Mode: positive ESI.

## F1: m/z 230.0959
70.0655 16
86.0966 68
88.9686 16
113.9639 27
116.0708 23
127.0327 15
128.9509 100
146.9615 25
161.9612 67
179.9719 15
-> Composition C9H16N3O2S+; not identified further. This scan alone may not settle the call. RT 0.3 min.

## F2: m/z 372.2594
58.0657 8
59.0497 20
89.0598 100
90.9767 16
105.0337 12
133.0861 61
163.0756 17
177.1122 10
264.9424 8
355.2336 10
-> Neutral losses: NH3 to 355.2336. C16H38NO8+; most likely C16H34O8 as [M+NH4]+. No structure assigned. Class: Organooxygen compounds. This scan alone may not settle the call. RT 2.5 min.
Possible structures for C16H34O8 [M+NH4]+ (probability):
COCCOCCOCCOCCOCCOCCOCCOC 0.13
something else 0.87

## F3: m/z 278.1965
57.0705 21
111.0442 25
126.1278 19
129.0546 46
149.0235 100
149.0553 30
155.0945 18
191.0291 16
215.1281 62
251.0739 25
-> Tentative composition C13H28NO5+. RT 2.9 min.

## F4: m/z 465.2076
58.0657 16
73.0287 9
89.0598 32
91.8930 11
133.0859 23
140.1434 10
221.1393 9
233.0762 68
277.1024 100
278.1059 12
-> Fragments with one fitting formula: 140.1434 C9H18N+, 133.0859 C6H13O3+, 89.0598 C4H9O2+, 73.0287 C3H5O2+, 58.0657 C3H8N+. Possible markers: 133.0859 (polyethylene glycol unit), 89.0598 (polyethylene glycol unit). Formula: undetermined. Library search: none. RT 2.9 min.

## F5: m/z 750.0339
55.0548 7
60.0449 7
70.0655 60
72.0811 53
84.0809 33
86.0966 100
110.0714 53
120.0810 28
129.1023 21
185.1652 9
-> Fragments with one fitting formula: 110.0714 C5H8N3+, 86.0966 C5H12N+, 84.0809 C5H10N+, 72.0811 C4H10N+, 70.0655 C4H8N+. Possible markers: 110.0714 (histidine immonium), 86.0966 (leucine or isoleucine immonium), 84.0809 (lysine or pipecolate immonium). Formula: undetermined. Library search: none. RT 3.7 min.

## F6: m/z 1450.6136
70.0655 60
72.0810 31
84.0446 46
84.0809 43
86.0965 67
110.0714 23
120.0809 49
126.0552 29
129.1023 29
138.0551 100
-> Fragments with one fitting formula: 138.0551 C7H8NO2+, 120.0809 C8H10N+, 86.0965 C5H12N+, 84.0446 C4H6NO+, 70.0655 C4H8N+. Possible markers: 120.0809 (phenylalanine immonium), 86.0965 (leucine or isoleucine immonium), 84.0446 (glutamate or glutamine fragment). Formula: undetermined. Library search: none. RT 4.0 min.

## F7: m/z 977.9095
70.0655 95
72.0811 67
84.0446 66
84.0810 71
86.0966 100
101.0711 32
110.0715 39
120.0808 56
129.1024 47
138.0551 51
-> Fragments with one fitting formula: 86.0966 C5H12N+, 84.0810 C5H10N+, 84.0446 C4H6NO+, 72.0811 C4H10N+, 70.0655 C4H8N+. Possible markers: 86.0966 (leucine or isoleucine immonium), 84.0810 (lysine or pipecolate immonium), 84.0446 (glutamate or glutamine fragment). Formula: undetermined. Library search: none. RT 4.3 min.

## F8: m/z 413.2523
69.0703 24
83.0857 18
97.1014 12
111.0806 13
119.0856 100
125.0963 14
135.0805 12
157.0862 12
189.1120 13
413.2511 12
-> Tentative composition C22H37O7+. This ion alone may not settle the call. RT 4.6 min.

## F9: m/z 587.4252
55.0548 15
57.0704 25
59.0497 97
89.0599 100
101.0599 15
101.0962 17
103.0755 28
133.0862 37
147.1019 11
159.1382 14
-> Fragments with one fitting formula: 133.0862 C6H13O3+, 103.0755 C5H11O2+, 89.0599 C4H9O2+, 59.0497 C3H7O+, 57.0704 C4H9+. Possible markers: 133.0862 (polyethylene glycol unit), 89.0599 (polyethylene glycol unit). Formula: undetermined. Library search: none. RT 5.2 min.

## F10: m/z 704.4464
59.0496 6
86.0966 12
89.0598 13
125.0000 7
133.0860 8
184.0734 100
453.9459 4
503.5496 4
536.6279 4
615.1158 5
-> Fragments with one fitting formula: 133.0860 C6H13O3+, 89.0598 C4H9O2+, 86.0966 C5H12N+, 59.0496 C3H7O+. Candidate ion formulas, none certain: C36H63N3NaO9+ 0.58. The first would be C36H63N3O9 as [M+Na]+. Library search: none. RT 5.8 min.

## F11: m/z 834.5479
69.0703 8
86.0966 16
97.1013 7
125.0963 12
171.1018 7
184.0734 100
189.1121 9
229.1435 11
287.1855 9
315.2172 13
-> Tentative composition C41H82NNaO12P+. Class: Sphingolipids. This ion alone may not settle the call. RT 6.3 min.

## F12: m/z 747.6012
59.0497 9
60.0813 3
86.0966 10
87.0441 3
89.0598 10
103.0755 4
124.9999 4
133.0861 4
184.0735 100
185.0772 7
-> Fragments with one fitting formula: 89.0598 C4H9O2+, 86.0966 C5H12N+, 59.0497 C3H7O+. Candidate ion formulas, none certain: C41H84N2O7P+ 0.56. The first would be C41H83N2O7P as [M+H]+. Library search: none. RT 6.5 min.

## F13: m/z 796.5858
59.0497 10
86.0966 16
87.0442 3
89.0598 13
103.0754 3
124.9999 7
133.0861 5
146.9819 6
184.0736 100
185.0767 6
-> Fragments with one fitting formula: 133.0861 C6H13O3+, 89.0598 C4H9O2+, 86.0966 C5H12N+, 59.0497 C3H7O+. Formula: undetermined. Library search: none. RT 6.5 min.

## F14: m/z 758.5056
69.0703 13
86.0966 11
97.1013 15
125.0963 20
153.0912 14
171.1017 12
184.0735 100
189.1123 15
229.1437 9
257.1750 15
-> Fragments with one fitting formula: 171.1017 C9H15O3+, 153.0912 C9H13O2+, 125.0963 C8H13O+, 97.1013 C7H13+, 69.0703 C5H9+. Formula: undetermined. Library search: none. RT 7.2 min.

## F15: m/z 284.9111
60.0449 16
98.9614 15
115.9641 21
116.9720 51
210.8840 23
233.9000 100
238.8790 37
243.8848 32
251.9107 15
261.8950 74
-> Likely inorganic or metal-containing ion. RT 7.4 min.

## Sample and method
Source: Mus musculus
Mass spectrometer: Q Exactive
Preparation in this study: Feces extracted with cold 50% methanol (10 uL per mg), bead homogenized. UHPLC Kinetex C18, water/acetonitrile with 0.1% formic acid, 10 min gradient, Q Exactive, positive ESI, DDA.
Method: C18 positive mode DDA Q Exactive
Material: serum
Data set: Maternal Infant Mouse Antibiotics
